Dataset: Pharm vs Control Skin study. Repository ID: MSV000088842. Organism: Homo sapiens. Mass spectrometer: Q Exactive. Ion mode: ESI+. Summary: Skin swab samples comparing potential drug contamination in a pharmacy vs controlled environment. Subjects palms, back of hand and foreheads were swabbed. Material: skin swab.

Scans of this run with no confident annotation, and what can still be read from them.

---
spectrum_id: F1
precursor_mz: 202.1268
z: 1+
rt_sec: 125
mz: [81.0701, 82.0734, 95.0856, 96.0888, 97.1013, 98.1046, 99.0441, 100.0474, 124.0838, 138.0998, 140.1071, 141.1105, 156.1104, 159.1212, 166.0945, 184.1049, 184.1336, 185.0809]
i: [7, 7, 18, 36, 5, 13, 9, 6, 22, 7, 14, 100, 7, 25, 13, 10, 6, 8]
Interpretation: The ion is C9H17N2O3+. What was isolated is the M+1 isotope of that ion.

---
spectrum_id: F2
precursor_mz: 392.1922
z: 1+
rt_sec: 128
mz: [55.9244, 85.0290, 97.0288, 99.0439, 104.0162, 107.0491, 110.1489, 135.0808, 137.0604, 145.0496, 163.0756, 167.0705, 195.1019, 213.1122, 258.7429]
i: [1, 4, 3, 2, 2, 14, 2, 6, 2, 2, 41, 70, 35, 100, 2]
ion: [null, "C4H5O2+", null, null, null, "C7H7O+", null, "C9H11O+", null, null, "C10H11O2+", "C9H11O3+", "C11H15O3+ (loss of C6H15NO6)", "C11H17O4+ (loss of C6H13NO5)", null]
Interpretation: Tentatively Dihydrosyringin, COc1cc(CCCO)cc(OC)c1OC1OC(CO)C(O)C(O)C1O or a related isomer (C17H26O9, [M+NH4]+). Likely class: Organooxygen compounds.
Possible structures for C17H26O9 [M+NH4]+ (probability): Dihydrosyringin, COc1cc(CCCO)cc(OC)c1OC1OC(CO)C(O)C(O)C1O (60%); something else (40%)

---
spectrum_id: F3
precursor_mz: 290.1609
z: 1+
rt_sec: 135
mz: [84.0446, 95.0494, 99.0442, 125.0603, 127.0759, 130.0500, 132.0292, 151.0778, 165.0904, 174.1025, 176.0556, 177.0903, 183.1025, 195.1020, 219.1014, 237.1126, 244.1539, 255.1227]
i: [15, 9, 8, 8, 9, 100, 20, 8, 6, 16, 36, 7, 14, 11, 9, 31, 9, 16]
ion: ["C4H6NO+", "C6H7O+ (loss of C7H17NO5)", "C5H7O2+ (loss of C8H17NO4)", "C7H9O2+ (loss of C6H15NO4)", "C7H11O2+ (loss of C6H13NO4)", "C5H8NO3+ (loss of C8H16O3)", "C4H6NO4+ (loss of C9H18O2)", null, "C10H13O2+ (loss of C3H11NO4)", null, "C6H10NO5+ (loss of C7H14O)", "C11H13O2+ (loss of C2H11NO4)", "C10H15O3+ (loss of C3H9NO3)", "C11H15O3+ (loss of C2H9NO3)", "C13H15O3+ (loss of H9NO3)", "C13H17O4+ (loss of 2 H2O + NH3)", "C12H22NO4+ (loss of CH2O2)", "C13H19O5+ (loss of H2O + NH3)"]
Interpretation: Ion C13H24NO6+, likely [M+H]+ of C13H23NO6; structure open. Likely class: Carboxylic acids and derivatives.

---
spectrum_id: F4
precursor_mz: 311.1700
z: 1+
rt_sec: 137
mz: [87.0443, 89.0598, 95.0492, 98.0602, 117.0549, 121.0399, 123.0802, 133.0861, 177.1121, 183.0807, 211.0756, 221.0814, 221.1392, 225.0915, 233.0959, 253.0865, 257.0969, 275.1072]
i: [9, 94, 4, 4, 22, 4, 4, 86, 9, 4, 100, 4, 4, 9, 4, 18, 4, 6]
ion: ["C4H7O2+", "C4H9O2+", "C6H7O+", null, "C5H9O3+ (loss of C8H18O5)", null, "C8H11O+ (loss of C5H16O7)", "C6H13O3+ (loss of C7H14O5)", "C8H17O4+ (loss of C5H10O4)", null, null, null, null, null, null, null, null, null]
Interpretation: Ion C13H27O8+, likely [M+H]+ of C13H26O8; structure open.

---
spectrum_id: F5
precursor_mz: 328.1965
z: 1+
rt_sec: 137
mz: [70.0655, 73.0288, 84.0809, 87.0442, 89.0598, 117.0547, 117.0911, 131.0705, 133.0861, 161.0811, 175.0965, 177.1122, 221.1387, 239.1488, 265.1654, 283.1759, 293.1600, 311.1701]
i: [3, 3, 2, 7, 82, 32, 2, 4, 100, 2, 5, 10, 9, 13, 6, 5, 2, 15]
ion: [null, null, null, "C4H7O2+", "C4H9O2+", "C5H9O3+", null, "C6H11O3+ (loss of C7H19NO5)", "C6H13O3+ (loss of C7H17NO5)", null, "C8H15O4+ (loss of C5H15NO4)", "C8H17O4+ (loss of C5H13NO4)", "C10H21O5+ (loss of C3H9NO3)", "C10H23O6+ (loss of C3H7NO2)", "C12H25O6+ (loss of CH5NO2)", "C12H27O7+ (loss of CH3NO)", null, "C13H27O8+ (loss of NH3)"]
Interpretation: Tentatively O=COCCOCCOCCOCCOCCOCCO or a related isomer (C13H26O8, [M+NH4]+).
Possible structures for C13H26O8 [M+NH4]+ (probability): O=COCCOCCOCCOCCOCCOCCO (35%); COC(=O)COCCOCCOCCOCCOCCO (4%); something else (61%)

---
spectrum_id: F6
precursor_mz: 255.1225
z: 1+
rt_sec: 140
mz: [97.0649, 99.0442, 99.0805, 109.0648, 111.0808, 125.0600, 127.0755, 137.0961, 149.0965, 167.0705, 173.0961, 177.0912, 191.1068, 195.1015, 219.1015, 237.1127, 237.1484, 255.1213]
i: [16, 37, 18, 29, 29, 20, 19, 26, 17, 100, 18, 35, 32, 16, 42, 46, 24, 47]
ion: ["C6H9O+ (loss of C7H10O4)", "C5H7O2+ (loss of C8H12O3)", "C6H11O+ (loss of C7H8O4)", "C7H9O+ (loss of C6H10O4)", "C7H11O+ (loss of C6H8O4)", "C7H9O2+ (loss of C6H10O3)", "C7H11O2+ (loss of C6H8O3)", "C9H13O+ (loss of C4H6O4)", "C10H13O+ (loss of C3H6O4)", "C9H11O3+ (loss of C4H8O2)", "C12H13O+ (loss of CH6O4)", "C11H13O2+ (loss of C2H6O3)", "C12H15O2+ (loss of CH2O2 + H2O)", "C11H15O3+ (loss of C2H4O2)", "C13H15O3+ (loss of 2 H2O)", "C13H17O4+ (loss of H2O)", null, "C13H19O5+ precursor"]
Interpretation: The ion is C13H19O5+. This scan alone may not settle the call.

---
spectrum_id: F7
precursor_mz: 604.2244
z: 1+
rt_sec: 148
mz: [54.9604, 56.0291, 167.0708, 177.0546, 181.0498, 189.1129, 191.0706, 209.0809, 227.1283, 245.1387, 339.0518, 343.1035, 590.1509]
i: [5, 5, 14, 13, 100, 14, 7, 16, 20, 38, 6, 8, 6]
ion: [null, null, "C9H11O3+", "C10H9O3+", "C9H9O4+", "C9H17O4+", "C11H11O3+", "C11H13O4+", "C12H19O4+", "C12H21O5+", null, "C15H19O9+", null]
Interpretation: Tentatively COc1cc(C(=O)OCC2OC(OC(CO)C(O)c3cc(OC)c(O)c(OC)c3)C(O)C(O)C2O)cc(OC)c1O or a related isomer (C26H34O15, [M+NH4]+). Likely class: Tannins.
Possible structures for C26H34O15 [M+NH4]+ (probability): COc1cc(C(=O)OCC2OC(OC(CO)C(O)c3cc(OC)c(O)c(OC)c3)C(O)C(O)C2O)cc(OC)c1O (34%); COc1cc(C(=O)OCC2OC(Oc3c(OC)cc(C(O)C(O)CO)cc3OC)C(O)C(O)C2O)cc(OC)c1O (in silico) (4%); something else (62%)

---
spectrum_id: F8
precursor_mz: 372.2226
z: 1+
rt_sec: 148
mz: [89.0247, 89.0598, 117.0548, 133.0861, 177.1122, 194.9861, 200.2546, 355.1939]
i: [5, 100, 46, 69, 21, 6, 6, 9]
ion: [null, "C4H9O2+ from *CCOCCO", "C5H9O3+", "C6H13O3+ from *CCOCCOCCO", "C8H17O4+ from *CCOCCOCCOCCO", null, null, null]
Interpretation: [M+NH4]+ of C15H30O9, probably COC(=O)COCCOCCOCCOCCOCCOCCO. Likely class: Carboxylic acids and derivatives.
Possible structures for C15H30O9 [M+NH4]+ (probability): COC(=O)COCCOCCOCCOCCOCCOCCO (71%); O=C(O)CCOCCOCCOCCOCCOCCOCCO (5%); something else (24%)

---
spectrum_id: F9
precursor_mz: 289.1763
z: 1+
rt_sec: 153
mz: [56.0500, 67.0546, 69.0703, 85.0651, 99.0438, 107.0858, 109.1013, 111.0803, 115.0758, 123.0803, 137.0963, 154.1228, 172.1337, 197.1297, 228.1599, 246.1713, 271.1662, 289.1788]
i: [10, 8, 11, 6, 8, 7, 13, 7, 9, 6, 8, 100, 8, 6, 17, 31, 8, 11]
ion: ["C3H6N+", "C5H7+", "C5H9+", "C5H9O+", "C5H7O2+ (loss of C8H18N2O3)", "C8H11+ (loss of C5H14N2O5)", "C8H13+ (loss of C5H12N2O5)", "C7H11O+ (loss of C6H14N2O4)", "C6H11O2+ (loss of C7H14N2O3)", "C8H11O+ (loss of C5H14N2O4)", "C9H13O+ (loss of C4H12N2O4)", "C9H16NO+ (loss of C4H9NO4)", "C9H18NO2+ (loss of C4H7NO3)", "C10H17N2O2+ (loss of C3H8O3)", "C12H22NO3+ (loss of CH3NO2)", "C12H24NO4+ (loss of HNCO)", "C13H23N2O4+ (loss of H2O)", "C13H25N2O5+ precursor"]
Interpretation: Ion C13H25N2O5+, likely [M+H]+ of C13H24N2O5; structure open.

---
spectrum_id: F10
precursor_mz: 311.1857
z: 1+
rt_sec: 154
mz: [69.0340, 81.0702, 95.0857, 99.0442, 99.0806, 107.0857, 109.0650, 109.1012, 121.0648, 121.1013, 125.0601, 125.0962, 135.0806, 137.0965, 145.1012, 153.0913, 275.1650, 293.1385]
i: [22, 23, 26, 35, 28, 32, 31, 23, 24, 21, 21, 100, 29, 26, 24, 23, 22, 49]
ion: ["C4H5O+", "C6H9+", "C7H11+", "C5H7O2+", "C6H11O+", "C8H11+", "C7H9O+", "C8H13+", "C8H9O+ (loss of C9H18O4)", "C9H13+ (loss of C8H14O5)", "C7H9O2+ (loss of C10H18O3)", "C8H13O+ (loss of C9H14O4)", "C9H11O+ (loss of C8H16O4)", "C9H13O+ (loss of C8H14O4)", "C11H13+ (loss of C6H14O5)", "C9H13O2+ (loss of C8H14O3)", "C17H23O3+ (loss of 2 H2O)", null]
Interpretation: The ion is C17H27O5+. This scan alone may not settle the call.

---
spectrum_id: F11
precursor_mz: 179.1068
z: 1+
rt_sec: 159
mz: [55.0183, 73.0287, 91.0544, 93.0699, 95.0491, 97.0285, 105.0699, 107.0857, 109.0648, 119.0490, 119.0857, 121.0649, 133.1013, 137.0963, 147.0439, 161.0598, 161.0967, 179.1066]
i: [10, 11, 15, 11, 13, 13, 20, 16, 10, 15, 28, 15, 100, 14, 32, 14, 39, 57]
ion: ["C3H3O+ (loss of C8H12O)", "C3H5O2+ (loss of C8H10)", "C7H7+ (loss of C4H8O2)", "C7H9+ (loss of C4H6O2)", "C6H7O+ (loss of C5H8O)", "C5H5O2+ (loss of C6H10)", "C8H9+ (loss of C3H6O2)", "C8H11+ (loss of C3H4O2)", "C7H9O+ (loss of C4H6O)", "C8H7O+ (loss of C3H8O)", "C9H11+ (loss of C2H4O2)", "C8H9O+ (loss of C3H6O)", "C10H13+ (loss of CH2O2)", "C9H13O+ (loss of C2H2O)", null, null, "C11H13O+ (loss of H2O)", "C11H15O2+ precursor"]
Interpretation: Ion C11H15O2+, likely [M+H]+ of C11H14O2; structure open.
Possible structures (probability): Loliolide, CC1(C)CC(O)CC2(C)OC(=O)C=C12 as [M+H-H2O]+ (19%); 4a,7-dimethyl-6,8a-dihydro-5H-chromen-2-one, CC1=CC2OC(=O)C=CC2(C)CC1 as [M+H]+ (4%); something else (77%)

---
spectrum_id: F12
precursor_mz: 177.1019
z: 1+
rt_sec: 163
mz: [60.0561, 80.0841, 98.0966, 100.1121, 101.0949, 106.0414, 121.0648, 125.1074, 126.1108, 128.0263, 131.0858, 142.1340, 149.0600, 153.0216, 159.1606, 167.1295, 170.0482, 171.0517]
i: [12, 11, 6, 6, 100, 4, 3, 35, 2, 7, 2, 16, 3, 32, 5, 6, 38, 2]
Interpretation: Low-mass fragments fit 142.1340 C7H16N3+, 125.1074 C7H13N2+, 100.1121 C6H14N+, 98.0966 C6H12N+. No confident formula. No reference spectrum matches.

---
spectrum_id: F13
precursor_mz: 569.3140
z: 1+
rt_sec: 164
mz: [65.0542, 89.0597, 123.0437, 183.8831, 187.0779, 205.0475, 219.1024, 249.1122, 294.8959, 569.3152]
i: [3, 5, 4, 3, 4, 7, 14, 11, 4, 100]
ion: [null, "C4H9O2+ from *CCOCCO", "C7H7O2+", null, null, null, "C13H15O3+", "C14H17O4+", null, "C24H50NaO13+ precursor"]
Interpretation: [M+Na]+ of C24H50O13, probably dodecaethylene glycol, OCCOCCOCCOCCOCCOCCOCCOCCOCCOCCOCCOCCO. Likely class: Organooxygen compounds. Another ion of the same compound would help confirm this.

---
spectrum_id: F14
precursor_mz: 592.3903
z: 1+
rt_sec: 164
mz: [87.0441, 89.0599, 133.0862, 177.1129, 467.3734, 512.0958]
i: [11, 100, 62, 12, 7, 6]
ion: ["C4H7O2+", "C4H9O2+", "C6H13O3+", "C8H17O4+", null, null]
Interpretation: Ion C26H58NO13+, likely [M+NH4]+ of C26H54O13; structure open. Likely class: Organooxygen compounds.
Possible structures for C26H54O13 [M+NH4]+ (probability): CCOCCOCCOCCOCCOCCOCCOCCOCCOCCOCCOCCOCCO (43%); OCCOCCOCCOCCOCCOCCCCOCCOCCOCCOCCOCCOCCO (5%); something else (52%)

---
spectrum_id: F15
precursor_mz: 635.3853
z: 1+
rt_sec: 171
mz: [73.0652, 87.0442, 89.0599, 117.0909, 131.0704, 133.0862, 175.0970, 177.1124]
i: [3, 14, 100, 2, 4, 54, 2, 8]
ion: [null, "C4H7O2+", "C4H9O2+ from *CCOCCO", null, "C6H11O3+", "C6H13O3+ from *CCOCCOCCO", null, "C8H17O4+ from *CCOCCOCCOCCO"]
Interpretation: [M+H]+ of C28H58O15, probably HO-PEG14-OH, OCCOCCOCCOCCOCCOCCOCCOCCOCCOCCOCCOCCOCCOCCO. Likely class: Organooxygen compounds.
Possible structures for C28H58O15 [M+H]+ (probability): HO-PEG14-OH, OCCOCCOCCOCCOCCOCCOCCOCCOCCOCCOCCOCCOCCOCCO (83%); something else (17%)

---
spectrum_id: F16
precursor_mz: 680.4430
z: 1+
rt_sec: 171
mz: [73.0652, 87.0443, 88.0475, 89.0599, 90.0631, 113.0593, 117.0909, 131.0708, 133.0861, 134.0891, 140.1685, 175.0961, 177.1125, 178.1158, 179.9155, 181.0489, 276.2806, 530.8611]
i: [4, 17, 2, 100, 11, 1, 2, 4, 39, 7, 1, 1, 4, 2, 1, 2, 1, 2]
ion: [null, "C4H7O2+", null, "C4H9O2+", null, null, null, null, "C6H13O3+", null, null, null, "C8H17O4+", null, null, null, null, null]
Interpretation: Ion C30H66NO15+, likely [M+NH4]+ of C30H62O15; structure open. Likely class: Organooxygen compounds.
Possible structures for C30H62O15 [M+NH4]+ (probability): CCOCCOCCOCCOCCOCCOCCOCCOCCOCCOCCOCCOCCOCCOCCO (43%); OCCOCCOCCOCCOCCOCCOCCCCOCCOCCOCCOCCOCCOCCOCCO (17%); something else (40%)

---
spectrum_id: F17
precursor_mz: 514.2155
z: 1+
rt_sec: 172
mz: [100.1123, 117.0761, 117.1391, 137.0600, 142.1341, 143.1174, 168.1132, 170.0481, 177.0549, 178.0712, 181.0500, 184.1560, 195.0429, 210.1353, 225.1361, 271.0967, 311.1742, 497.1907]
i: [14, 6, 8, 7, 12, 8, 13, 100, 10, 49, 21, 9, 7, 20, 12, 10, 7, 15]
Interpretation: Low-mass fragments fit 168.1132 C8H14N3O+, 142.1341 C7H16N3+, 137.0600 C8H9O2+, 117.1391 C6H17N2+, 100.1123 C6H14N+. Ranked ion formulas (unconfirmed): C22H36N5O5S2+ (86% of fragment height). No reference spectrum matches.

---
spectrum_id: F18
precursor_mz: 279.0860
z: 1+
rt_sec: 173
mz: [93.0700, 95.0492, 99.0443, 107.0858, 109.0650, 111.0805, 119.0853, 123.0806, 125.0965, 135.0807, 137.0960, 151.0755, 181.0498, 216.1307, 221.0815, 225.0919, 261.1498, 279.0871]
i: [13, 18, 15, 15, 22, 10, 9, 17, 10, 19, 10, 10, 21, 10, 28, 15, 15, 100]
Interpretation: Ranked ion formulas (unconfirmed): C14H15O6+ (81% of fragment height). Top candidate: [M+H]+ of C14H14O6. If C14H15O6+: main product ions: 221.0815 C12H13O4+, 181.0498 C9H9O4+, 151.0755 C9H11O2+, 135.0807 C9H11O+, 123.0806 C8H11O+, 119.0853 C9H11+, 111.0805 C7H11O+, 109.0650 C7H9O+, 107.0858 C8H11+, 99.0443 C5H7O2+, 95.0492 C6H7O+, 93.0700 C7H9+. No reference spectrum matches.

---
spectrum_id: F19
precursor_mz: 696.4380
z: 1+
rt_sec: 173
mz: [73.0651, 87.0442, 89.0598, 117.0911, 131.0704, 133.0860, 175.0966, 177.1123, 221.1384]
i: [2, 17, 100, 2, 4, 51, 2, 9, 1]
ion: [null, "C4H7O2+", "C4H9O2+ from *CCOCCO", null, null, "C6H13O3+ from *CCOCCOCCO", null, "C8H17O4+ from *CCOCCOCCOCCO", null]
Interpretation: [M+NH4]+ of C30H62O16, probably HO-PEG15-OH, OCCOCCOCCOCCOCCOCCOCCOCCOCCOCCOCCOCCOCCOCCOCCO. Likely class: Organooxygen compounds.
Possible structures for C30H62O16 [M+NH4]+ (probability): HO-PEG15-OH, OCCOCCOCCOCCOCCOCCOCCOCCOCCOCCOCCOCCOCCOCCOCCO (89%); something else (11%)

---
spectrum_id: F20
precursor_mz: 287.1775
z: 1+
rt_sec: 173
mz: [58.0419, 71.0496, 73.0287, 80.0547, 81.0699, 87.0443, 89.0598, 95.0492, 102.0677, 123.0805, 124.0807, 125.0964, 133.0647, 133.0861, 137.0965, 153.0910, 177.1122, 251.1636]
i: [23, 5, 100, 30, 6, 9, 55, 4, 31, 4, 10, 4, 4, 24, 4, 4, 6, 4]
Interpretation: Low-mass fragments fit 89.0598 C4H9O2+, 87.0443 C4H7O2+, 81.0699 C6H9+, 73.0287 C3H5O2+, 71.0496 C4H7O+. Often a marker: 89.0598 (polyethylene glycol unit); isomers are possible. No confident formula. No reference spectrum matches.

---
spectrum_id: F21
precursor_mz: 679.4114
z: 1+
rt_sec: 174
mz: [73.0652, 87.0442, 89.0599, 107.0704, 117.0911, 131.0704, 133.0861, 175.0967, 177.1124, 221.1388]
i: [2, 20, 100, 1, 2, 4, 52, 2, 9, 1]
ion: [null, "C4H7O2+", "C4H9O2+ from *CCOCCO", null, null, "C6H11O3+", "C6H13O3+ from *CCOCCOCCO", null, "C8H17O4+ from *CCOCCOCCOCCO", null]
Interpretation: [M+H]+ of C30H62O16, probably HO-PEG15-OH, OCCOCCOCCOCCOCCOCCOCCOCCOCCOCCOCCOCCOCCOCCOCCO. Likely class: Organooxygen compounds.
Possible structures for C30H62O16 [M+H]+ (probability): HO-PEG15-OH, OCCOCCOCCOCCOCCOCCOCCOCCOCCOCCOCCOCCOCCOCCOCCO (86%); something else (14%)

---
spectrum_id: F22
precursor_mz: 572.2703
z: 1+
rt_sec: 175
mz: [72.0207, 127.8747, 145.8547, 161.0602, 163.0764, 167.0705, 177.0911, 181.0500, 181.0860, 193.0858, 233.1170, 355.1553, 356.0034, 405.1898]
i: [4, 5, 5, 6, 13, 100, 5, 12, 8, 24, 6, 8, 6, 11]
ion: [null, null, null, "C10H9O2+", "C10H11O2+", "C9H11O3+", "C11H13O2+", "C9H9O4+", "C10H13O3+", "C11H13O3+", "C14H17O3+", null, null, null]
Interpretation: Tentatively Ssioriside, COc1cc(CC(CO)C(COC2OCC(O)C(O)C2O)Cc2cc(OC)c(O)c(OC)c2)cc(OC)c1O or a related isomer (C27H38O12, [M+NH4]+). Likely class: Lignan glycosides.
Possible structures for C27H38O12 [M+NH4]+ (probability): Ssioriside, COc1cc(CC(CO)C(COC2OCC(O)C(O)C2O)Cc2cc(OC)c(O)c(OC)c2)cc(OC)c1O (66%); something else (34%)

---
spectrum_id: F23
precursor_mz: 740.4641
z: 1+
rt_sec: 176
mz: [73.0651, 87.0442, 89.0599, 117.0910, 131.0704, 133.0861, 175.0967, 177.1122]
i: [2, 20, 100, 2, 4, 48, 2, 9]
ion: [null, "C4H7O2+", "C4H9O2+ from *CCOCCO", null, null, "C6H13O3+ from *CCOCCOCCO", null, "C8H17O4+ from *CCOCCOCCOCCO"]
Interpretation: [M+NH4]+ of C32H66O17, probably HO-PEG16-OH, OCCOCCOCCOCCOCCOCCOCCOCCOCCOCCOCCOCCOCCOCCOCCOCCO. Likely class: Organooxygen compounds.
Possible structures for C32H66O17 [M+NH4]+ (probability): HO-PEG16-OH, OCCOCCOCCOCCOCCOCCOCCOCCOCCOCCOCCOCCOCCOCCOCCOCCO (84%); something else (16%)

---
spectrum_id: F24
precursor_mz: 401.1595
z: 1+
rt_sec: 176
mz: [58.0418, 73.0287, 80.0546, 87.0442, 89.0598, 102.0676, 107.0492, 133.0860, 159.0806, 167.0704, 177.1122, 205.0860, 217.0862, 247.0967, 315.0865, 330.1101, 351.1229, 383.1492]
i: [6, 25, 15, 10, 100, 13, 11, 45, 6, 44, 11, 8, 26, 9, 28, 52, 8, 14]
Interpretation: Probably not a sample metabolite as such: calcium adduct ion, CaC16H29N2O7+.

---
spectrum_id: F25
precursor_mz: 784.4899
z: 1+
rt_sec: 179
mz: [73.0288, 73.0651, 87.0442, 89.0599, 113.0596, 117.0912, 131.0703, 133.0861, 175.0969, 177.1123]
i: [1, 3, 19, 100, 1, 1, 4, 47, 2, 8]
ion: [null, null, "C4H7O2+", "C4H9O2+ from *CCOCCO", null, null, null, "C6H13O3+ from *CCOCCOCCO", null, "C8H17O4+ from *CCOCCOCCOCCO"]
Interpretation: [M+NH4]+ of C34H70O18, probably HO-PEG17-OH, OCCOCCOCCOCCOCCOCCOCCOCCOCCOCCOCCOCCOCCOCCOCCOCCOCCO. Likely class: Organooxygen compounds.
Possible structures for C34H70O18 [M+NH4]+ (probability): HO-PEG17-OH, OCCOCCOCCOCCOCCOCCOCCOCCOCCOCCOCCOCCOCCOCCOCCOCCOCCO (87%); something else (13%)
